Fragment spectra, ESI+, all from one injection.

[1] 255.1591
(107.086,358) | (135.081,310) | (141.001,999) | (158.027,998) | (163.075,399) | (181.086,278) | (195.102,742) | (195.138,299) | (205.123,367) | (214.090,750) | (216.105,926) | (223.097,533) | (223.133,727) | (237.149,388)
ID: Ion C14H23O4+, likely [M+H]+ of C14H22O4; structure open. Observed at 464 s.
Peak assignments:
- 237.149 = C14H21O3+ (H2O lost)
- 223.133 = C13H19O3+ (CH4O lost)
- 205.123 = C13H17O2+ (CH6O2 lost)
- 195.138 = C12H19O2+ (C2H4O2 lost)
- 195.102 = C11H15O3+ (C3H8O lost)
- 181.086 = C10H13O3+ (C4H10O lost)
- 135.081 = C9H11O+
- 107.086 = C8H11+

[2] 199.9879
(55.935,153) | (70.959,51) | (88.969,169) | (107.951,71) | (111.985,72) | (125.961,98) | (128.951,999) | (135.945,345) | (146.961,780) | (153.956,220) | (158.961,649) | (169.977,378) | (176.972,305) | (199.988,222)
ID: Reads as inorganic or metal-containing ion. Observed at 471 s.

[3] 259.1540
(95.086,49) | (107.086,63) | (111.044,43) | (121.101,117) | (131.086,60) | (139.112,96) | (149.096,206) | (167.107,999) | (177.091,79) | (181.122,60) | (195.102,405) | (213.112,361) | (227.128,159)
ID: Tentatively dimethyl 4-oxoundecanedioate, COC(=O)CCCCCCC(=O)CCC(=O)OC or a related isomer (C13H22O5, [M+H]+). Observed at 463 s.
Peak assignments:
- 227.128 = C12H19O4+ (CH4O lost)
- 213.112 = C11H17O4+ (C2H6O lost)
- 195.102 = C11H15O3+ (C2H8O2 lost)
- 181.122 = C11H17O2+ (C2H6O3 lost)
- 177.091 = C11H13O2+ (C2H10O3 lost)
- 167.107 = C10H15O2+ (C3H8O3 lost)
- 149.096 = C10H13O+
- 139.112 = C9H15O+
- 131.086 = C10H11+
- 121.101 = C9H13+
- 111.044 = C6H7O2+
- 107.086 = C8H11+
- 95.086 = C7H11+
Chance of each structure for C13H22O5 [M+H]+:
- dimethyl 4-oxoundecanedioate, COC(=O)CCCCCCC(=O)CCC(=O)OC (14%)
- not listed (86%)

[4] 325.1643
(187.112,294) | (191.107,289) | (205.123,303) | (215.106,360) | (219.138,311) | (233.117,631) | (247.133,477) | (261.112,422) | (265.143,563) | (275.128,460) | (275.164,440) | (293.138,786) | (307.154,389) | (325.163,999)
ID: Precursor loses H2O to 307.154, CH4O to 293.138, C2H4O2 to 265.143. Formula: undetermined. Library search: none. Observed at 477 s.

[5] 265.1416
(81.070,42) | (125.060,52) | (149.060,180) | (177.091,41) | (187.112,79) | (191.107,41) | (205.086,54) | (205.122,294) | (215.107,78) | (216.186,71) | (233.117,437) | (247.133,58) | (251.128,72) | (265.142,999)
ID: Ion formula probably C13H22NaO4+. Another ion of the same compound would help confirm this. Observed at 451 s.

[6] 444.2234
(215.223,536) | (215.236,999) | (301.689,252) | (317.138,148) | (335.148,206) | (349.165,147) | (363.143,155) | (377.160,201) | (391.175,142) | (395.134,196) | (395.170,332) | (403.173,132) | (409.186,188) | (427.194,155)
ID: Probably not a sample metabolite as such: calcium adduct ion, CaC18H39NO7Na+. Observed at 473 s.

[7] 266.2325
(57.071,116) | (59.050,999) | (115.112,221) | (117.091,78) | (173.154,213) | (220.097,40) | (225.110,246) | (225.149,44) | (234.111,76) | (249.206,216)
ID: Tentatively Tri(propylene glycol) butyl ether, CCCCOCC(C)OCC(C)OCC(C)O or a related isomer (C13H28O4, [M+NH4]+). Class: Organooxygen compounds. Observed at 467 s.
Peak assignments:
- 249.206 = C13H29O4+ (NH3 lost)
- 173.154 = C10H21O2+ (C3H11NO2 lost)
- 117.091 = C6H13O2+
- 115.112 = C7H15O+
- 59.050 = C3H7O+
- 57.071 = C4H9+
Chance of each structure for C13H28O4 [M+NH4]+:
- Tri(propylene glycol) butyl ether, CCCCOCC(C)OCC(C)OCC(C)O (36%)
- 3-[3-(3-butoxypropoxy)propoxy]propan-1-ol, CCCCOCCCOCCCOCCCO (14%)
- not listed (50%)

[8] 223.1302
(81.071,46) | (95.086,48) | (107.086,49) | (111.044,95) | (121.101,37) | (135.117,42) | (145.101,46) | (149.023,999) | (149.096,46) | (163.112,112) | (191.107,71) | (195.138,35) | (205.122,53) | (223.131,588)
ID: Composition C11H20NaO3+; not identified further. Another ion of the same compound would help confirm this. Some main peaks are unassigned, so the spectrum may be mixed. Observed at 482 s.

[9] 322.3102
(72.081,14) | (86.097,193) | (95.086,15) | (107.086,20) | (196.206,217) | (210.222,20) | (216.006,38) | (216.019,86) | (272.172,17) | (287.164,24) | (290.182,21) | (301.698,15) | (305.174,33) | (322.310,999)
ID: Ion formula probably C21H40NO+. This scan alone may not settle the call. Observed at 490 s.
Peak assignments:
- 322.310 = C21H40NO+ precursor
- 210.222 = C14H28N+
- 196.206 = C13H26N+
- 107.086 = C8H11+
- 95.086 = C7H11+
- 86.097 = C5H12N+
- 72.081 = C4H10N+

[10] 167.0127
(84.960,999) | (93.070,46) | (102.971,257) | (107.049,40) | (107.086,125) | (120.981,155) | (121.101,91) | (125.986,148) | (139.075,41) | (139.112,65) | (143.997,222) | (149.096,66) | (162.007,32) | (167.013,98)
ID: Reads as inorganic or metal-containing ion. Observed at 475 s.

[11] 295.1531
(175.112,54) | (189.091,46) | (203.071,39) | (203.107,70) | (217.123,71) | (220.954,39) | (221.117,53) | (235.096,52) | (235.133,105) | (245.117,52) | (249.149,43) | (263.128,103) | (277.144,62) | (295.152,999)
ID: Precursor loses H2O to 277.144, CH4O to 263.128, CH2O2 to 249.149, C2H4O2 to 235.133. Tentative formulas, best first: C16H23O5+ (79% of fragment height). If right, neutral C16H22O5, [M+H]+. Assuming C16H23O5+: assigned ions: 277.144 C16H21O4+, 263.128 C15H19O4+, 249.149 C15H21O3+, 245.117 C15H17O3+, 235.133 C14H19O3+, 235.096 C13H15O4+, 221.117 C13H17O3+, 217.123 C14H17O2+, 203.107 C13H15O2+, 189.091 C12H13O2+, 175.112 C12H15O+. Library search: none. Observed at 462 s.

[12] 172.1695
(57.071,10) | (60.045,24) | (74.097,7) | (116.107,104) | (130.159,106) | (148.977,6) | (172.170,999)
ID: Likely N,N-Dibutylacetamide, CCCCN(CCCC)C(C)=O (C10H21NO, [M+H]+). Observed at 481 s.
Peak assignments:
- 172.170 = C10H22NO+ precursor
- 130.159 = C8H20N+ (C2H2O lost)
- 116.107 = C6H14NO+ (*N(CCCC)C(C)=O)
- 74.097 = C4H12N+ (C6H10O lost)
- 60.045 = C2H6NO+
- 57.071 = C4H9+ (*CCCC)
Chance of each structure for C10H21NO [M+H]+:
- N,N-Dibutylacetamide, CCCCN(CCCC)C(C)=O (71%)
- not listed (29%)

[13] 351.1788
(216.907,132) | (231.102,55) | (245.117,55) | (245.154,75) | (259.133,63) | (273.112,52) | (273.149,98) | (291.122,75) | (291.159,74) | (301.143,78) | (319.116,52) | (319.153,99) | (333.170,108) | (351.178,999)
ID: Precursor loses H2O to 333.170, CH4O to 319.153, C2H4O2 to 291.159. Formula: undetermined. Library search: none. Observed at 479 s.

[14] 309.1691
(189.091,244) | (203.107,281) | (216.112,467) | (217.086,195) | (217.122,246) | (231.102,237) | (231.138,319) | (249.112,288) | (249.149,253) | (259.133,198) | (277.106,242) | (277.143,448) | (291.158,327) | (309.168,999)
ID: Precursor loses H2O to 291.158, CH4O to 277.143, C2H4O2 to 249.149. Formula: undetermined. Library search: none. Observed at 478 s.

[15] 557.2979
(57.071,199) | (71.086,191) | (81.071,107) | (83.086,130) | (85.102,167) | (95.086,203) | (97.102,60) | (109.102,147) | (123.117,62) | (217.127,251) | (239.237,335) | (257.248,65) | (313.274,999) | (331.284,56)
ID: Probably SQMG 16:0, C25H48O11S, as [M+H]+. Observed at 468 s.
Peak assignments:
- 331.284 = C19H39O4+
- 313.274 = C19H37O3+
- 257.248 = C16H33O2+
- 239.237 = C16H31O+
- 217.127 = C11H21O2S+
- 123.117 = C9H15+
- 109.102 = C8H13+
- 97.102 = C7H13+
- 95.086 = C7H11+
- 85.102 = C6H13+
- 83.086 = C6H11+
- 81.071 = C6H9+
- 71.086 = C5H11+
- 57.071 = C4H9+

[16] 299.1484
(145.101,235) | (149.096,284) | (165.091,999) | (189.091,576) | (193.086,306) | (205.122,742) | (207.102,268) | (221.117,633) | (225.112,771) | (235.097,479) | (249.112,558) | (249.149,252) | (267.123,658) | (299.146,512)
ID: Precursor loses CH4O to 267.123. Tentative formulas, best first: C15H23O6+ (93% of fragment height). If right, neutral C15H22O6, [M+H]+. Assuming C15H23O6+: assigned ions: 267.123 C14H19O5+, 249.112 C14H17O4+, 235.097 C13H15O4+, 225.112 C12H17O4+, 221.117 C13H17O3+, 207.102 C12H15O3+, 205.122 C13H17O2+, 193.086 C11H13O3+, 189.091 C12H13O2+, 165.091 C10H13O2+, 149.096 C10H13O+, 145.101 C11H13+. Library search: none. Observed at 484 s.

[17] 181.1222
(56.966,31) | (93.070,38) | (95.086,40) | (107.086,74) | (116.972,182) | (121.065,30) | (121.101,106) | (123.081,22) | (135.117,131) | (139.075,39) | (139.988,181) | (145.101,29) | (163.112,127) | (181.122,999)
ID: [M+H]+ of C11H16O2; best candidate, uncertain: Dihydroactinidiolide, CC1(C)CCCC2(C)OC(=O)C=C12. Observed at 475 s.
Peak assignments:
- 181.122 = C11H17O2+ precursor
- 163.112 = C11H15O+ (H2O lost)
- 145.101 = C11H13+ (2 H2O lost)
- 139.075 = C8H11O2+ (C3H6 lost)
- 135.117 = C10H15+ (CH2O2 lost)
- 123.081 = C8H11O+ (C3H6O lost)
- 121.101 = C9H13+ (C2H4O2 lost)
- 121.065 = C8H9O+ (C3H8O lost)
- 107.086 = C8H11+ (C3H6O2 lost)
- 95.086 = C7H11+ (C4H6O2 lost)
- 93.070 = C7H9+ (C4H8O2 lost)
Chance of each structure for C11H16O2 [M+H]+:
- Dihydroactinidiolide, CC1(C)CCCC2(C)OC(=O)C=C12 (55%)
- not listed (45%)

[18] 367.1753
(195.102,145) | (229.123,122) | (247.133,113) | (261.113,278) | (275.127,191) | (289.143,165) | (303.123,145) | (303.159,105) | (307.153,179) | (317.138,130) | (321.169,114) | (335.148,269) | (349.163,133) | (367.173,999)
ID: Precursor loses CH2O2 + H2O to 303.159. Formula: undetermined. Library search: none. Observed at 482 s.

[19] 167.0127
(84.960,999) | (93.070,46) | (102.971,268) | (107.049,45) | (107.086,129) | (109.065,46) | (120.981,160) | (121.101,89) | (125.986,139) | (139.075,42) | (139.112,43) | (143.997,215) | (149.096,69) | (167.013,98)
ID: Reads as inorganic or metal-containing ion. Observed at 453 s.

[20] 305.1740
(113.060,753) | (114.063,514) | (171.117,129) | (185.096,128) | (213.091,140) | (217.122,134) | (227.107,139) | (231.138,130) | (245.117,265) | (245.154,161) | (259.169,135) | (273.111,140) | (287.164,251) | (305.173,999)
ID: Precursor loses H2O to 287.164, CH2O2 to 259.169, C2H4O2 to 245.154. Small ions: 171.117 C13H15+, 113.060 C6H9O2+. Formula: undetermined. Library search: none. Observed at 487 s.

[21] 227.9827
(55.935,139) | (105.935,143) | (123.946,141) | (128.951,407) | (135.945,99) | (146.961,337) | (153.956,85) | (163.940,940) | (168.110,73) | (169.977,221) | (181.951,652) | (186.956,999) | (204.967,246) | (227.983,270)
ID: Reads as inorganic or metal-containing ion. Observed at 467 s.

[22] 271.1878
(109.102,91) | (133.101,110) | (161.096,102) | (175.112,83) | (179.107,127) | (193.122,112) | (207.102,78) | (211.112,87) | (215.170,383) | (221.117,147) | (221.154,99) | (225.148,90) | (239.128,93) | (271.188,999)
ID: Ion formula probably C13H28NaO4+. Another ion of the same compound would help confirm this. Observed at 470 s.

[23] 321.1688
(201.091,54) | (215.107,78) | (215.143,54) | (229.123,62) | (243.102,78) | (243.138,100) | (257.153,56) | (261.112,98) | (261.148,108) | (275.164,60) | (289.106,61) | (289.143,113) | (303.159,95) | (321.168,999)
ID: Precursor loses H2O to 303.159, CH4O to 289.143, CH2O2 to 275.164, C2H4O2 to 261.148. Formula: undetermined. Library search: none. Observed at 460 s.

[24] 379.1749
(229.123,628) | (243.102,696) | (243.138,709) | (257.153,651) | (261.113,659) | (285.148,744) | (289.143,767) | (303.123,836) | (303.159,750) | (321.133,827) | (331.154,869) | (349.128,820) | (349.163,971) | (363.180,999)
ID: Ion C20H27O7+, likely [M+H]+ of C20H26O7; structure open. Observed at 455 s.
Peak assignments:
- 331.154 = C19H23O5+ (CH4O2 lost)
- 321.133 = C17H21O6+ (C3H6O lost)
- 303.159 = C18H23O4+ (C2H4O3 lost)
- 303.123 = C17H19O5+ (C3H8O2 lost)
- 285.148 = C18H21O3+ (C2H6O4 lost)
- 261.113 = C15H17O4+
- 243.138 = C16H19O2+
- 243.102 = C15H15O3+
- 229.123 = C15H17O2+

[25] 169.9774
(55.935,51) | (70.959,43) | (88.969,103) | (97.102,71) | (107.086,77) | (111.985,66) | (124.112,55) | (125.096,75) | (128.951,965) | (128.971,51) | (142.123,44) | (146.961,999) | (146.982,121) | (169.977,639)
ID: Reads as inorganic or metal-containing ion. Observed at 459 s.

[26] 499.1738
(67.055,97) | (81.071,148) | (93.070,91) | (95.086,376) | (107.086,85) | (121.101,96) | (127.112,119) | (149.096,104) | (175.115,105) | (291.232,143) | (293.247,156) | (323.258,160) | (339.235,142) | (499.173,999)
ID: Small ions: 149.096 C10H13O+, 127.112 C8H15O+, 121.101 C9H13+, 107.086 C8H11+, 95.086 C7H11+, 93.070 C7H9+, 81.071 C6H9+. Formula: undetermined. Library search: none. Observed at 461 s.

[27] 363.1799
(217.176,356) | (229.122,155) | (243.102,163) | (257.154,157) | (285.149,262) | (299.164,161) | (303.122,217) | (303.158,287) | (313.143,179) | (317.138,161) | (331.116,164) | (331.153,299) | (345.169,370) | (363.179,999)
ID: Ion C20H27O6+, likely [M+H]+ of C20H26O6; structure open. Observed at 462 s.
Peak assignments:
- 363.179 = C20H27O6+ precursor
- 345.169 = C20H25O5+ (H2O lost)
- 317.138 = C18H21O5+ (C2H6O lost)
- 313.143 = C19H21O4+ (CH6O2 lost)
- 299.164 = C19H23O3+ (CH2O2 + H2O lost)
- 285.149 = C18H21O3+ (C2H6O3 lost)
- 257.154 = C17H21O2+
- 243.102 = C15H15O3+
- 229.122 = C15H17O2+

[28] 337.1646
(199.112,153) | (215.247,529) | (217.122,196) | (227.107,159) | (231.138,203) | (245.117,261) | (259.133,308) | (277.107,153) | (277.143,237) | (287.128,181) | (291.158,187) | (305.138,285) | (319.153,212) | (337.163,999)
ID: Precursor loses CH4O to 305.138. Formula: undetermined. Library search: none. Observed at 465 s.

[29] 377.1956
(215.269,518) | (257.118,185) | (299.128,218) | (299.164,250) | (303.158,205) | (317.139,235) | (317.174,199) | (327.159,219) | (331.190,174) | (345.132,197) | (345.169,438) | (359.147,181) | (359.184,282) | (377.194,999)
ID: Precursor loses CH4O to 345.169, CH2O2 to 331.190. Formula: undetermined. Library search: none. Observed at 484 s.

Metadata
Source given for the study: Synechococcus and Environmental
MS platform: Q-Exactive HF
Study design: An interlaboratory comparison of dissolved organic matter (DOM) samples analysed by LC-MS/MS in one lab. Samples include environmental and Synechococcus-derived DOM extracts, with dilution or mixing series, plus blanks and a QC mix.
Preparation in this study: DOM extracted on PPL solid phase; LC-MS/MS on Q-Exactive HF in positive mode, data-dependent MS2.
Sample: method: Q-Exactive HF, positive mode, MS2
Data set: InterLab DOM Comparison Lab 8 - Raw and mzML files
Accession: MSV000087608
